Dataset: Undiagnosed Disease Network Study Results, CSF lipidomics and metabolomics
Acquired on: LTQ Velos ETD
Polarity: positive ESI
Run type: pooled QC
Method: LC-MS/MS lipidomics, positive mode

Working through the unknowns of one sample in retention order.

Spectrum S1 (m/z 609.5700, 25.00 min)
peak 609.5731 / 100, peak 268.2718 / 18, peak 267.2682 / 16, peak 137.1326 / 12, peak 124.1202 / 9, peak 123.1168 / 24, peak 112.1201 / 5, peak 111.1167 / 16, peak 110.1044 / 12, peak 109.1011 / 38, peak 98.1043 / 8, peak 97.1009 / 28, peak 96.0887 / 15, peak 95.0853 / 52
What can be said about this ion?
Fragments with one fitting formula: 137.1326 C10H17+, 123.1168 C9H15+, 111.1167 C8H15+, 109.1011 C8H13+, 97.1009 C7H13+.

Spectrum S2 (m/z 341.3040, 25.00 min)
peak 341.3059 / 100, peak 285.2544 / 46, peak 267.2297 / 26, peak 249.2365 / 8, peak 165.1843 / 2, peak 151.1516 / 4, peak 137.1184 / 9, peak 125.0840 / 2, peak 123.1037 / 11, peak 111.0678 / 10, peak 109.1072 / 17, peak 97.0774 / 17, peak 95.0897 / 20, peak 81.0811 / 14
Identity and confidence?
Best ion formula, uncertain: C21H41O3+. This scan alone may not settle the call. Some main peaks are unassigned, so the spectrum may be mixed.

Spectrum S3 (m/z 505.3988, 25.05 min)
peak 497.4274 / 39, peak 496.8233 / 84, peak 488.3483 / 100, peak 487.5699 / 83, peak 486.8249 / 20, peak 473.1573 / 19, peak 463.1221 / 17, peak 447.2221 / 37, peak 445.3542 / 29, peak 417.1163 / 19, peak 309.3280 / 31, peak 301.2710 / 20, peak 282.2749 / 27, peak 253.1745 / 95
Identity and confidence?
Best ion formula, uncertain: C30H53N2O4+. This scan alone may not settle the call.

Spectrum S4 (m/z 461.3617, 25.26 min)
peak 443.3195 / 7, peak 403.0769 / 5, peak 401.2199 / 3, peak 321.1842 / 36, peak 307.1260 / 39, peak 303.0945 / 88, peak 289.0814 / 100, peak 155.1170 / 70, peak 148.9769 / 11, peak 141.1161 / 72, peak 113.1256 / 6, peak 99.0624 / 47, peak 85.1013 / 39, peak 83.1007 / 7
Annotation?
Composition C29H49O4+; not identified further. This scan alone may not settle the call. Some main peaks are unassigned, so the spectrum may be mixed.

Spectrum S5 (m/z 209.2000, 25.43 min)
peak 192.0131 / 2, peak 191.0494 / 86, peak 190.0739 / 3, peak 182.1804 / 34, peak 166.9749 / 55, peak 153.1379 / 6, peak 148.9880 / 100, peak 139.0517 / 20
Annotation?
Best ion formula, uncertain: C13H25N2+. This scan alone may not settle the call. Some main peaks are unassigned, so the spectrum may be mixed.

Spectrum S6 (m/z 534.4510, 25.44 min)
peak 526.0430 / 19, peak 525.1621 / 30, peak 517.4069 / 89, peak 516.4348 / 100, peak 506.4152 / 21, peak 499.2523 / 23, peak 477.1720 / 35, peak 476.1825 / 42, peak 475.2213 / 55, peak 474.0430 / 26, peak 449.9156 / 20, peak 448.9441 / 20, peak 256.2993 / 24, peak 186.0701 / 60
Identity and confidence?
Best ion formula, uncertain: C33H60NO4+. This scan alone may not settle the call.

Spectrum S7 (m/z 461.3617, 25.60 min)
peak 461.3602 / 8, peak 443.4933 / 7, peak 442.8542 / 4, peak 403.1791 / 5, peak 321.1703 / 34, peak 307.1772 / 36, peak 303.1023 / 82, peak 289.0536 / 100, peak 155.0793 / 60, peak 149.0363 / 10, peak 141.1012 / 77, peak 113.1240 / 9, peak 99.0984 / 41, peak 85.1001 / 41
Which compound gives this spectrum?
Best ion formula, uncertain: C29H49O4+. This scan alone may not settle the call. Some main peaks are unassigned, so the spectrum may be mixed.

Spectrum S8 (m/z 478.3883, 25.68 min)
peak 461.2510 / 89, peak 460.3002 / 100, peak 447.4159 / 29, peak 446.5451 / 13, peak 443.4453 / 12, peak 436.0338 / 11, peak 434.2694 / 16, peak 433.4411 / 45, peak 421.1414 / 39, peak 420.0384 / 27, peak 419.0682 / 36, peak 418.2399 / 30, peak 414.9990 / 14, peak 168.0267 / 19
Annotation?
Best ion formula, uncertain: C29H52NO4+. This scan alone may not settle the call. Some main peaks are unassigned, so the spectrum may be mixed.

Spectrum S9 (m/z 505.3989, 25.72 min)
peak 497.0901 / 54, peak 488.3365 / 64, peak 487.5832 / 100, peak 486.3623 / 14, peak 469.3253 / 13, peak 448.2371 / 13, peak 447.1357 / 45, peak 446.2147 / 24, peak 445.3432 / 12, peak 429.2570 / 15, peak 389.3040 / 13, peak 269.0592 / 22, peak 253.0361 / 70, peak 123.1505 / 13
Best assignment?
Best ion formula, uncertain: C30H53N2O4+. This scan alone may not settle the call.

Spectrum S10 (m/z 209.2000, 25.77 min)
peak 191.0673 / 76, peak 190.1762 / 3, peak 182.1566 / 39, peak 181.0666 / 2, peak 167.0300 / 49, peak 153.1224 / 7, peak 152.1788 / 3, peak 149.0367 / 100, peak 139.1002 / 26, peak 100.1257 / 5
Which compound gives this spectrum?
Composition C13H25N2+; not identified further. This scan alone may not settle the call. Some main peaks are unassigned, so the spectrum may be mixed.

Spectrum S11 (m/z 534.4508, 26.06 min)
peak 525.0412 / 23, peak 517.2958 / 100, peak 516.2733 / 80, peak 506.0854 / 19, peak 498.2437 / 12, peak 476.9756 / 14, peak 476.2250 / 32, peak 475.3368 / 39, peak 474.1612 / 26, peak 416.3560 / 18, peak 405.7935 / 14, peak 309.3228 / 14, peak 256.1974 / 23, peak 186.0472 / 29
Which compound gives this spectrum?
Best ion formula, uncertain: C33H60NO4+. This scan alone may not settle the call.

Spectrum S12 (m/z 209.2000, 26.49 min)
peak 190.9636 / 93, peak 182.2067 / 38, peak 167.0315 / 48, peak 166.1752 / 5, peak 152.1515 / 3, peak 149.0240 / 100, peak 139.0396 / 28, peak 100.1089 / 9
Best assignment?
Composition C13H25N2+; not identified further. This scan alone may not settle the call. Some main peaks are unassigned, so the spectrum may be mixed.

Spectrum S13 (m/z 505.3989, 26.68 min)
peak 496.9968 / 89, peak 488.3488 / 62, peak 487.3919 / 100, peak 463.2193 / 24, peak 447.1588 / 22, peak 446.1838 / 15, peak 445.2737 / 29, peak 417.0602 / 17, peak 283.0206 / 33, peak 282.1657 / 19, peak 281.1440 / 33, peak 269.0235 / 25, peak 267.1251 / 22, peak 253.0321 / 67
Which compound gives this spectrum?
Best ion formula, uncertain: C30H53N2O4+.

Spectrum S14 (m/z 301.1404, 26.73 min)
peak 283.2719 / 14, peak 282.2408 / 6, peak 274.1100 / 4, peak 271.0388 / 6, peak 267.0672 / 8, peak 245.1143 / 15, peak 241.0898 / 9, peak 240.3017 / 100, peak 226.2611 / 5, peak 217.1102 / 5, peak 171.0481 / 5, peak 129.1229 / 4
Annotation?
Best ion formula, uncertain: C16H22NaO4+. This scan alone may not settle the call.

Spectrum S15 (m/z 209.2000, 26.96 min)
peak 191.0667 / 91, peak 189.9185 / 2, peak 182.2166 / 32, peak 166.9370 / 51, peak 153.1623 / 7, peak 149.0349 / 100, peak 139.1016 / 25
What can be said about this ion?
Best ion formula, uncertain: C13H25N2+. This scan alone may not settle the call. Some main peaks are unassigned, so the spectrum may be mixed.
